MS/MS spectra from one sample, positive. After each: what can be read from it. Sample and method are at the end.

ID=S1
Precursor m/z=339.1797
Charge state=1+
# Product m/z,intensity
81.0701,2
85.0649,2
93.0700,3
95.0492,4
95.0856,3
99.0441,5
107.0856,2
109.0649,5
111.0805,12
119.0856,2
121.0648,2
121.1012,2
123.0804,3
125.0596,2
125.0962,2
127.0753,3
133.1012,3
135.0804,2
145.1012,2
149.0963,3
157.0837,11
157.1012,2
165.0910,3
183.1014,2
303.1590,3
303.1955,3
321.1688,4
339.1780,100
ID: Mass differences fit H2O to 321.1688, 2 H2O to 303.1590. Low-mass fragments fit 157.1012 C12H13+, 127.0753 C7H11O2+, 125.0596 C7H9O2+, 119.0856 C9H11+, 111.0805 C7H11O+, 109.0649 C7H9O+, 107.0856 C8H11+, 99.0441 C5H7O2+, 95.0856 C7H11+, 95.0492 C6H7O+, 93.0700 C7H9+, 85.0649 C5H9O+, 81.0701 C6H9+. No formula scored well. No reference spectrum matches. Retention 393 s.

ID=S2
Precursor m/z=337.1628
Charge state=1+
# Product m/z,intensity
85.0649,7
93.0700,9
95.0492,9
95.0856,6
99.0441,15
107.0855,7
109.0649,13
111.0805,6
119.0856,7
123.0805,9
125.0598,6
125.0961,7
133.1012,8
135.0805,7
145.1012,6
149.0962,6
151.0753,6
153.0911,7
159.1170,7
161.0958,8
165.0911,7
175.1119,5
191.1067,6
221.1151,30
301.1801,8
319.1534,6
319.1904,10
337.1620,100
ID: Low-mass fragments fit 159.1170 C12H15+, 125.0598 C7H9O2+, 119.0856 C9H11+, 111.0805 C7H11O+, 109.0649 C7H9O+, 107.0855 C8H11+, 99.0441 C5H7O2+, 95.0856 C7H11+, 95.0492 C6H7O+, 93.0700 C7H9+, 85.0649 C5H9O+. Ranked ion formulas (unconfirmed): C16H26NaO6+ 0.32. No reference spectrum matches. Retention 386 s.

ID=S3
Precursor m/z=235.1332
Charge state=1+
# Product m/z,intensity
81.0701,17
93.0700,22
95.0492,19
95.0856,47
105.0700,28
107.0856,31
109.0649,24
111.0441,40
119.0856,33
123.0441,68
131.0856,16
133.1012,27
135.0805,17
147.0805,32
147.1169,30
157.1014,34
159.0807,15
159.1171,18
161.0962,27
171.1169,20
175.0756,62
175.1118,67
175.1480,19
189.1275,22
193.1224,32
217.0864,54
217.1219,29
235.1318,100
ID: Ion formula C14H19O3+; adduct and structure open. This scan alone may not settle the call. Estimated probability 0.98. Retention 413 s.
Annotated peaks: 81.0701 = C6H9+; 93.0700 = C7H9+; 95.0492 = C6H7O+; 95.0856 = C7H11+; 105.0700 = C8H9+; 107.0856 = C8H11+; 109.0649 = C7H9O+; 111.0441 = C6H7O2+; 119.0856 = C9H11+; 123.0441 = C7H7O2+; 131.0856 = C10H11+; 147.0805 = C10H11O+ loss of C4H8O2; 147.1169 = C11H15+ loss of C3H4O3; 157.1014 = C12H13+ loss of C2H6O3; 159.0807 = C11H11O+ loss of C3H8O2; 159.1171 = C12H15+ loss of C2H4O3; 161.0962 = C11H13O+ loss of C3H6O2; 171.1169 = C13H15+ loss of CH2O2 + H2O; 175.0756 = C11H11O2+ loss of C3H8O; 175.1118 = C12H15O+ loss of C2H4O2; 189.1275 = C13H17O+ loss of CH2O2; 193.1224 = C12H17O2+ loss of C2H2O; 217.1219 = C14H17O2+ loss of H2O; 235.1318 = C14H19O3+ precursor

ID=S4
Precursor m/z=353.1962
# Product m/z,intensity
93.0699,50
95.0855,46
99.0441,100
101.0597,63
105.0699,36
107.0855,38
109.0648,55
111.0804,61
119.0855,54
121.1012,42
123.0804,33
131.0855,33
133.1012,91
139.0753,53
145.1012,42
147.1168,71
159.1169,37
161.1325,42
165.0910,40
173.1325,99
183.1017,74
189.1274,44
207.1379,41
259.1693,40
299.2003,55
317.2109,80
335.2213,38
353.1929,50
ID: Mass differences fit C6H10O4 to 207.1379, C6H12O6 to 173.1325. Ranked ion formulas (unconfirmed): C19H29O6+ 0.66. If C19H29O6+: fragments: 259.1693 C17H23O2+, 207.1379 C13H19O2+, 189.1274 C13H17O+, 183.1017 C10H15O3+, 173.1325 C13H17+, 165.0910 C10H13O2+, 161.1325 C12H17+, 159.1169 C12H15+, 147.1168 C11H15+, 139.0753 C8H11O2+, 131.0855 C10H11+, 119.0855 C9H11+, 111.0804 C7H11O+, 109.0648 C7H9O+, 107.0855 C8H11+, 105.0699 C8H9+, 101.0597 C5H9O2+, 99.0441 C5H7O2+, 95.0855 C7H11+, 93.0699 C7H9+. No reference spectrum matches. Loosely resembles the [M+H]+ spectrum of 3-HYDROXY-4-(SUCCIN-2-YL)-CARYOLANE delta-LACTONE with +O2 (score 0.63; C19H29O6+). Retention 394 s.

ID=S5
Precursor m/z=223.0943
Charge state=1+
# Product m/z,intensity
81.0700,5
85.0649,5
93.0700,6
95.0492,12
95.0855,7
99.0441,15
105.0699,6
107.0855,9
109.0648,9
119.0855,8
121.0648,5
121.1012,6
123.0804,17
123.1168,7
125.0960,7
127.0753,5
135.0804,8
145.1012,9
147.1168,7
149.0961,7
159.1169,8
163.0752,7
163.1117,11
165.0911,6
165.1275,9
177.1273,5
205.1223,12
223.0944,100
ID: Ion C10H16NaO4+, likely [M+Na]+ of C10H16O4; structure open. This scan alone may not settle the call. Estimated probability 0.73. Retention 362 s.
Annotated peaks: 81.0700 = C6H9+; 85.0649 = C5H9O+; 93.0700 = C7H9+; 95.0492 = C6H7O+; 95.0855 = C7H11+; 99.0441 = C5H7O2+; 105.0699 = C8H9+; 107.0855 = C8H11+; 109.0648 = C7H9O+; 119.0855 = C9H11+; 127.0753 = C7H11O2+ loss of C3H5NaO2; 163.0752 = C10H11O2+ loss of H5NaO2; 165.0911 = C10H13O2+ loss of H3NaO2; 223.0944 = C10H16NaO4+ precursor

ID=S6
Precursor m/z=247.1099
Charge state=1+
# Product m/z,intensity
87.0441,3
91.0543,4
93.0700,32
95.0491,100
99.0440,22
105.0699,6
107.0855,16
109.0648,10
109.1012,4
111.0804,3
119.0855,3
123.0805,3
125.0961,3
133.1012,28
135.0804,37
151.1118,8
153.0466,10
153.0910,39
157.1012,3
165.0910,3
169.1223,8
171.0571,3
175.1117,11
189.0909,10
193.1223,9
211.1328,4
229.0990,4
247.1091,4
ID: Low-mass fragments fit 169.1223 C10H17O2+, 151.1118 C10H15O+, 109.0648 C7H9O+, 107.0855 C8H11+, 105.0699 C8H9+, 99.0440 C5H7O2+, 95.0491 C6H7O+, 93.0700 C7H9+. Ranked ion formulas (unconfirmed): C11H20O4P+ 0.33. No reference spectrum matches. Retention 386 s.

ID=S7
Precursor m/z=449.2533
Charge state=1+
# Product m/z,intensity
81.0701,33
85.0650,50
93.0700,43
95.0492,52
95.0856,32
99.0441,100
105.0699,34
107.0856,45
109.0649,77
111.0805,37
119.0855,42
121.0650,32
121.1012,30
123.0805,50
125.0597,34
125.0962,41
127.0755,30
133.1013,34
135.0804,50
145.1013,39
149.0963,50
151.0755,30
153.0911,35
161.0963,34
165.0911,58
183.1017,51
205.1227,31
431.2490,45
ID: Ranked ion formulas (unconfirmed): C25H37O7+ 0.66. The first would be C25H36O7 as [M+H]+. If C25H37O7+: main product ions: 205.1227 C13H17O2+, 183.1017 C10H15O3+, 165.0911 C10H13O2+, 161.0963 C11H13O+, 153.0911 C9H13O2+, 151.0755 C9H11O2+, 127.0755 C7H11O2+, 125.0597 C7H9O2+, 119.0855 C9H11+, 111.0805 C7H11O+, 109.0649 C7H9O+, 107.0856 C8H11+, 105.0699 C8H9+, 99.0441 C5H7O2+, 95.0856 C7H11+, 95.0492 C6H7O+, 93.0700 C7H9+, 85.0650 C5H9O+, 81.0701 C6H9+. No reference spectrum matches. Retention 415 s.

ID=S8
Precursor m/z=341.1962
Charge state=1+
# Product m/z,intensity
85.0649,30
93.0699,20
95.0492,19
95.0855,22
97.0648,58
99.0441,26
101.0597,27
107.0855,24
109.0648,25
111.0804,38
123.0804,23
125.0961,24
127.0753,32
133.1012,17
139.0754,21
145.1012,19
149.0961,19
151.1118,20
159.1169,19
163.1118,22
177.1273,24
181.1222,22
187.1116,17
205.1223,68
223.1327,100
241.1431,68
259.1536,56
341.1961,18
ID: Ion C18H29O6+, likely [M+H]+ of C18H28O6; structure open. Estimated probability 0.86. Retention 423 s.
Annotated peaks: 85.0649 = C5H9O+; 93.0699 = C7H9+; 95.0492 = C6H7O+; 95.0855 = C7H11+; 97.0648 = C6H9O+; 99.0441 = C5H7O2+; 101.0597 = C5H9O2+; 107.0855 = C8H11+; 109.0648 = C7H9O+; 111.0804 = C7H11O+; 127.0753 = C7H11O2+; 139.0754 = C8H11O2+; 151.1118 = C10H15O+; 159.1169 = C12H15+; 163.1118 = C11H15O+; 177.1273 = C12H17O+; 181.1222 = C11H17O2+; 187.1116 = C13H15O+; 205.1223 = C13H17O2+; 223.1327 = C13H19O3+; 241.1431 = C13H21O4+; 259.1536 = C13H23O5+ loss of C5H6O; 341.1961 = C18H29O6+ precursor

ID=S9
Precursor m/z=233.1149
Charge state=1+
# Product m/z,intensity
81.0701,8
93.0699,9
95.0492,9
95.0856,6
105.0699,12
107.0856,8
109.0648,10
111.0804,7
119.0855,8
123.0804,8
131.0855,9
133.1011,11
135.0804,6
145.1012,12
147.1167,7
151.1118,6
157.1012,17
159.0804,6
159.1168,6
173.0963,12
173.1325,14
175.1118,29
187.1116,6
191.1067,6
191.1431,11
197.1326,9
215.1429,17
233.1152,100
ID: Ion C12H18NaO3+, likely [M+Na]+ of C12H18O3; structure open. Estimated probability 0.81. Retention 424 s.
Annotated peaks: 81.0701 = C6H9+; 93.0699 = C7H9+; 95.0492 = C6H7O+; 95.0856 = C7H11+; 105.0699 = C8H9+; 107.0856 = C8H11+; 109.0648 = C7H9O+; 111.0804 = C7H11O+; 119.0855 = C9H11+; 131.0855 = C10H11+; 147.1167 = C11H15+ loss of CH3NaO3; 151.1118 = C10H15O+ loss of C2H3NaO2; 157.1012 = C12H13+ loss of H5NaO3; 159.0804 = C11H11O+ loss of CH7NaO2; 159.1168 = C12H15+ loss of H3NaO3; 173.0963 = C12H13O+ loss of H5NaO2; 175.1118 = C12H15O+ loss of H3NaO2; 191.1067 = C12H15O2+ loss of H3NaO; 233.1152 = C12H18NaO3+ precursor

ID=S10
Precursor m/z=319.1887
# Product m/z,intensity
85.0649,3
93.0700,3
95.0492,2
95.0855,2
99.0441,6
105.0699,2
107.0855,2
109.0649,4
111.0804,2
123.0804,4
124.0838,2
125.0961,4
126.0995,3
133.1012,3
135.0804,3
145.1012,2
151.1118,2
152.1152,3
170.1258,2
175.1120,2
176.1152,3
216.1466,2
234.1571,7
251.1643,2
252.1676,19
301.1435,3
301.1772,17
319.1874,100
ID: Ion C17H28NaO4+, likely [M+Na]+ of C17H28O4; structure open. Estimated probability 0.77. Retention 408 s.
Annotated peaks: 85.0649 = C5H9O+; 93.0700 = C7H9+; 95.0492 = C6H7O+; 95.0855 = C7H11+; 99.0441 = C5H7O2+; 105.0699 = C8H9+; 107.0855 = C8H11+; 109.0649 = C7H9O+; 111.0804 = C7H11O+; 151.1118 = C10H15O+; 175.1120 = C12H15O+; 251.1643 = C15H23O3+ loss of C2H5NaO; 301.1772 = C17H26NaO3+ loss of H2O; 319.1874 = C17H28NaO4+ precursor

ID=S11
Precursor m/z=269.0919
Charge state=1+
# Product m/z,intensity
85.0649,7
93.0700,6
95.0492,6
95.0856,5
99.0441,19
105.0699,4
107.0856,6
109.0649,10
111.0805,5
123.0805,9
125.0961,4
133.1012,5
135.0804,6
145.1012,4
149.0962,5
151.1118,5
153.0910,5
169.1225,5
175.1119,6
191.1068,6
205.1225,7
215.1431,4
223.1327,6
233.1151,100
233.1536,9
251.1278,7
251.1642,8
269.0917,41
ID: Ion C12H19ClNaO3+, likely [M+Na]+ of C12H19ClO3; structure open. Another ion of the same compound would help confirm this. Estimated probability 0.84. Retention 387 s.
Annotated peaks: 85.0649 = C5H9O+; 93.0700 = C7H9+; 95.0492 = C6H7O+; 95.0856 = C7H11+; 99.0441 = C5H7O2+; 105.0699 = C8H9+; 107.0856 = C8H11+; 109.0649 = C7H9O+; 111.0805 = C7H11O+; 151.1118 = C10H15O+; 153.0910 = C9H13O2+; 169.1225 = C10H17O2+ loss of C2H2ClNaO; 175.1119 = C12H15O+ loss of H4ClNaO2; 233.1151 = C12H18NaO3+ loss of HCl; 269.0917 = C12H19ClNaO3+ precursor

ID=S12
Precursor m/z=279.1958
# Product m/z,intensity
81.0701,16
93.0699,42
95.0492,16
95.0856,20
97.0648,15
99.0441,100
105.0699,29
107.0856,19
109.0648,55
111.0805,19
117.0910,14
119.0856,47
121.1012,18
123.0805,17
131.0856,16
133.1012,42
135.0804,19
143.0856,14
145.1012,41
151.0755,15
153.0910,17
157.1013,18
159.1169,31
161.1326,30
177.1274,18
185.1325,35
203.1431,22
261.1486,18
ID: Ion C17H27O3+, likely [M+H]+ of C17H26O3; structure open. Estimated probability 0.85. Retention 401 s.
Annotated peaks: 81.0701 = C6H9+; 93.0699 = C7H9+; 95.0492 = C6H7O+; 95.0856 = C7H11+; 97.0648 = C6H9O+; 99.0441 = C5H7O2+; 105.0699 = C8H9+; 107.0856 = C8H11+; 109.0648 = C7H9O+; 111.0805 = C7H11O+; 117.0910 = C6H13O2+; 119.0856 = C9H11+; 131.0856 = C10H11+; 143.0856 = C11H11+; 151.0755 = C9H11O2+; 153.0910 = C9H13O2+; 159.1169 = C12H15+; 161.1326 = C12H17+; 177.1274 = C12H17O+; 185.1325 = C14H17+ loss of C3H10O3; 203.1431 = C14H19O+ loss of C3H8O2

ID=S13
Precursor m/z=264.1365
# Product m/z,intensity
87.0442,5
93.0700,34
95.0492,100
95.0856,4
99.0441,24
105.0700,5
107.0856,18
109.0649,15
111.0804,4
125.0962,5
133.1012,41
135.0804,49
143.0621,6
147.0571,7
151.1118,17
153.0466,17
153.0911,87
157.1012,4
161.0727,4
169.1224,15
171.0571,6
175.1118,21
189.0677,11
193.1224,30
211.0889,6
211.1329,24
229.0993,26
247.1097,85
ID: Mass differences fit NH3 to 247.1097, H2O + NH3 to 229.0993. Low-mass fragments fit 169.1224 C10H17O2+, 109.0649 C7H9O+, 107.0856 C8H11+, 105.0700 C8H9+, 99.0441 C5H7O2+, 95.0492 C6H7O+, 93.0700 C7H9+, 87.0442 C4H7O2+. Ranked ion formulas (unconfirmed): C11H23NO4P+ 0.08. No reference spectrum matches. Retention 388 s.

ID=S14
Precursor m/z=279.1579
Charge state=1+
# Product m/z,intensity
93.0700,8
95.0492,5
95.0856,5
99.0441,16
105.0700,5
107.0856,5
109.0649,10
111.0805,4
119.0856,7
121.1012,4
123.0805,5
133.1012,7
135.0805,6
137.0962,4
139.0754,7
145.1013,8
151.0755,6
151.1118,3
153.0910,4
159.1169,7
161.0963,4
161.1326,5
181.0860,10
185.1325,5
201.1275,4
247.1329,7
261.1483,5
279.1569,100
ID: Low-mass fragments fit 161.1326 C12H17+, 159.1169 C12H15+, 151.1118 C10H15O+, 137.0962 C9H13O+, 119.0856 C9H11+, 111.0805 C7H11O+, 109.0649 C7H9O+, 107.0856 C8H11+, 105.0700 C8H9+, 99.0441 C5H7O2+, 95.0856 C7H11+, 95.0492 C6H7O+, 93.0700 C7H9+. Ranked ion formulas (unconfirmed): C10H24N4O3P+ 0.43. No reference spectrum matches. Retention 418 s.

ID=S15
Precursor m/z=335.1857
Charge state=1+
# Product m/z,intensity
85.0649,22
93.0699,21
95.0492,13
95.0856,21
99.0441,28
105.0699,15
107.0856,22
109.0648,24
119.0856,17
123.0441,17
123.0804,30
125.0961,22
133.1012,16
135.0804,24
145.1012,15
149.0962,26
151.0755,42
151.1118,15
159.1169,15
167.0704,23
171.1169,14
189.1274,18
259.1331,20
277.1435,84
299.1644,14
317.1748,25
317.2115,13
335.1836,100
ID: Ion formula C19H27O5+; adduct and structure open. This scan alone may not settle the call. Estimated probability 0.95. Retention 414 s.
Annotated peaks: 85.0649 = C5H9O+; 93.0699 = C7H9+; 95.0492 = C6H7O+; 95.0856 = C7H11+; 99.0441 = C5H7O2+; 105.0699 = C8H9+; 107.0856 = C8H11+; 109.0648 = C7H9O+; 119.0856 = C9H11+; 123.0441 = C7H7O2+; 151.0755 = C9H11O2+; 151.1118 = C10H15O+; 159.1169 = C12H15+; 167.0704 = C9H11O3+; 171.1169 = C13H15+; 189.1274 = C13H17O+; 259.1331 = C16H19O3+ loss of C3H8O2; 277.1435 = C16H21O4+ loss of C3H6O; 299.1644 = C19H23O3+ loss of 2 H2O; 317.1748 = C19H25O4+ loss of H2O; 335.1836 = C19H27O5+ precursor

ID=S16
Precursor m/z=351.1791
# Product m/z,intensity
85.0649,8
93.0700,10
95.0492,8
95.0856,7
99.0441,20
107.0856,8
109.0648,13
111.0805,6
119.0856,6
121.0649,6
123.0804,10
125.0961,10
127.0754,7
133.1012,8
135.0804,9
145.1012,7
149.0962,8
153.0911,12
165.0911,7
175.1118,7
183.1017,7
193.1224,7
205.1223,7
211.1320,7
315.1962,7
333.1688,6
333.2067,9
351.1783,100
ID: Tentative composition C19H27O6+. This scan alone may not settle the call. Estimated probability 0.76. Retention 405 s.
Annotated peaks: 85.0649 = C5H9O+; 93.0700 = C7H9+; 95.0492 = C6H7O+; 95.0856 = C7H11+; 99.0441 = C5H7O2+; 107.0856 = C8H11+; 109.0648 = C7H9O+; 111.0805 = C7H11O+; 119.0856 = C9H11+; 127.0754 = C7H11O2+; 153.0911 = C9H13O2+; 165.0911 = C10H13O2+; 175.1118 = C12H15O+; 183.1017 = C10H15O3+; 193.1224 = C12H17O2+; 205.1223 = C13H17O2+; 211.1320 = C12H19O3+; 333.1688 = C19H25O5+ loss of H2O; 351.1783 = C19H27O6+ precursor

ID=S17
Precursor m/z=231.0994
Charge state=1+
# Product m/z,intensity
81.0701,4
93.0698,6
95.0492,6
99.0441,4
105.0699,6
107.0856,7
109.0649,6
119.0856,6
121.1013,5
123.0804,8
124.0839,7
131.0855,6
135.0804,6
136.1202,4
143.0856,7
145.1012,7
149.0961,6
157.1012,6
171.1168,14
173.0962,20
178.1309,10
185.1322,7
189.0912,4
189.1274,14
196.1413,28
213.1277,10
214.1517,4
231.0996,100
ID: Ion formula C12H16NaO3+; adduct and structure open. Another ion of the same compound would help confirm this. Estimated probability 0.98. Retention 420 s.
Annotated peaks: 81.0701 = C6H9+; 93.0698 = C7H9+; 95.0492 = C6H7O+; 99.0441 = C5H7O2+; 105.0699 = C8H9+; 107.0856 = C8H11+; 109.0649 = C7H9O+; 119.0856 = C9H11+; 131.0855 = C10H11+; 143.0856 = C11H11+ loss of CH5NaO3; 157.1012 = C12H13+ loss of H3NaO3; 173.0962 = C12H13O+ loss of H3NaO2; 189.0912 = C12H13O2+ loss of H3NaO; 231.0996 = C12H16NaO3+ precursor

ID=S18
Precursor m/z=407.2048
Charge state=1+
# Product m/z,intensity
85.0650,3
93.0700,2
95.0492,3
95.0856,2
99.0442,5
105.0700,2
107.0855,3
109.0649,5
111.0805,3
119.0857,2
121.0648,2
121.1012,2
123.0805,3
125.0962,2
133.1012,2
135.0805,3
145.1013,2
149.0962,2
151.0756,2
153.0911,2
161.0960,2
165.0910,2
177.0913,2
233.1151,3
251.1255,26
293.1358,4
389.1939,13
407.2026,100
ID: Ion C20H32NaO7+, likely [M+Na]+ of C20H32O7; structure open. This scan alone may not settle the call. Estimated probability 0.85. Retention 386 s.
Annotated peaks: 85.0650 = C5H9O+; 93.0700 = C7H9+; 95.0492 = C6H7O+; 95.0856 = C7H11+; 99.0442 = C5H7O2+; 105.0700 = C8H9+; 107.0855 = C8H11+; 109.0649 = C7H9O+; 111.0805 = C7H11O+; 119.0857 = C9H11+; 151.0756 = C9H11O2+; 153.0911 = C9H13O2+; 161.0960 = C11H13O+; 165.0910 = C10H13O2+; 177.0913 = C11H13O2+; 233.1151 = C12H18NaO3+; 251.1255 = C12H20NaO4+; 293.1358 = C14H22NaO5+; 389.1939 = C20H30NaO6+ loss of H2O; 407.2026 = C20H32NaO7+ precursor

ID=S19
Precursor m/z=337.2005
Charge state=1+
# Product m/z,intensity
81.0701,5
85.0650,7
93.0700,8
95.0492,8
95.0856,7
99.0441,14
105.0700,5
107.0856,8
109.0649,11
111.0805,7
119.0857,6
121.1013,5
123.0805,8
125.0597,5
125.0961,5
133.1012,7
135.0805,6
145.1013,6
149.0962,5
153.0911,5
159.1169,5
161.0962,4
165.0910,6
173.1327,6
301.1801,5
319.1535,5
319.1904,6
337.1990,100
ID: Tentative composition C17H30NaO5+. Another ion of the same compound would help confirm this. Estimated probability 0.56. Retention 411 s.
Annotated peaks: 81.0701 = C6H9+; 85.0650 = C5H9O+; 93.0700 = C7H9+; 95.0492 = C6H7O+; 95.0856 = C7H11+; 99.0441 = C5H7O2+; 105.0700 = C8H9+; 107.0856 = C8H11+; 109.0649 = C7H9O+; 111.0805 = C7H11O+; 119.0857 = C9H11+; 125.0597 = C7H9O2+; 153.0911 = C9H13O2+; 159.1169 = C12H15+; 161.0962 = C11H13O+; 165.0910 = C10H13O2+; 173.1327 = C13H17+; 337.1990 = C17H30NaO5+ precursor

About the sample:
Source given for the study: environmental samples
Acquired on: Q Exactive
Preparation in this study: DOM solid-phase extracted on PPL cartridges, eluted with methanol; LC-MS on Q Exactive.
Extract: PPL solid-phase extraction, methanol
Material: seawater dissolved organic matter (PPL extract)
Setting: water depth 900 m
Study: DOM - Patagonia Fjord
Accession: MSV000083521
